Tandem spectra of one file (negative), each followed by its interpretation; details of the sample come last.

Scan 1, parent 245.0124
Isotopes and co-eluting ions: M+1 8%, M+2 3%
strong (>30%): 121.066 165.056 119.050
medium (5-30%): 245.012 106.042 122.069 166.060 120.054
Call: Likely 3-(3-Hydroxyphenyl)propionic acid sulfate, O=C(O)CCc1cccc(OS(=O)(=O)O)c1 (C9H10O6S, [M-H]-). Likely class: Phenylpropanoic acids. Elutes at 137 s. Collision energy 15.
Candidates for C9H10O6S [M-H]-, with the chance of each: 82% 3-(3-Hydroxyphenyl)propionic acid sulfate, O=C(O)CCc1cccc(OS(=O)(=O)O)c1; 18% not listed
Peaks: 245.012 C9H9O6S- precursor; 165.056 C9H9O3- loss of SO3; 121.066 C8H9O-; 119.050 C8H7O-

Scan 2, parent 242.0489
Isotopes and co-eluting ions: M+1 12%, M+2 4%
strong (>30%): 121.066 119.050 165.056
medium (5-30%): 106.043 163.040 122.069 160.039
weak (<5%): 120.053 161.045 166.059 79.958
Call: Tentative composition C10H12NO4S-. Elutes at 135 s. Collision energy 15.
Peaks: 165.056 C9H9O3- loss of CH3NOS; 163.040 C9H7O3- loss of CH5NOS; 160.039 C9H6NO2- loss of CH6O2S; 121.066 C8H9O-; 119.050 C8H7O-

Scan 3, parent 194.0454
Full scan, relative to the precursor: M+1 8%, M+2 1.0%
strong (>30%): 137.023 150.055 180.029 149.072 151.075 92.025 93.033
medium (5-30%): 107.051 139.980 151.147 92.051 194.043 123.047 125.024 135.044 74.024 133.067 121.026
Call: Tentative composition C9H8NO4-. Elutes at 125 s. Collision energy 15.

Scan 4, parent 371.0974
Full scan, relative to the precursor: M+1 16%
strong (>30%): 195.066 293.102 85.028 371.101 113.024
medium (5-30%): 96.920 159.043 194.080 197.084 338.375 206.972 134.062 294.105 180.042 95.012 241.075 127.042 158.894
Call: C16H19O10-; most likely C16H20O10 as [M-H]-. No structure assigned. Elutes at 131 s. Collision energy 15.

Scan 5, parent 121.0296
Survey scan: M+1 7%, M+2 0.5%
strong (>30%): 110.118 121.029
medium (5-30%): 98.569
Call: The ion is C7H5O2-. May be an in-source fragment. Much of the strong signal is not assigned to this ion. Elutes at 129 s. Collision energy 15.

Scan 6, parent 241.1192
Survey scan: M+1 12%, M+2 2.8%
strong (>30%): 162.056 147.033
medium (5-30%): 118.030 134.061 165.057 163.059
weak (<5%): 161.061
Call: C11H17N2O4-; most likely C11H18N2O4 as [M-H]-. No structure assigned. Likely class: Carboxylic acids and derivatives. A better scan would help confirm this. Elutes at 149 s. Collision energy 15.
Candidates for C11H18N2O4 [M-H]-, with the chance of each: 11% CCC=CCC(=O)NC(CCC(N)=O)C(=O)O (in silico); 89% not listed
Peaks: 165.057 C9H9O3- loss of C2H8N2O; 162.056 C9H8NO2- loss of C2H9NO2; 134.061 C8H8NO-; 118.030 C7H4NO-

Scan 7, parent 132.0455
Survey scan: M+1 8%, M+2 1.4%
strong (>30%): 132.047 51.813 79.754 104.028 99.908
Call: The ion is C8H6NO-. May be an in-source fragment. Much of the strong signal is not assigned to this ion. Elutes at 142 s. Collision energy 15.

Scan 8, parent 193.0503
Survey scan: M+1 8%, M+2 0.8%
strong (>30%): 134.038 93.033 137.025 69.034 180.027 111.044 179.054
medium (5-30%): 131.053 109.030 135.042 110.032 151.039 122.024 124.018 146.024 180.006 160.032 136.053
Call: The ion is C10H9O4-. Much of the strong signal is not assigned to this ion. Elutes at 135 s. Collision energy 15.

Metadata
Mass spectrometer: Waters SYNAPT G2-S
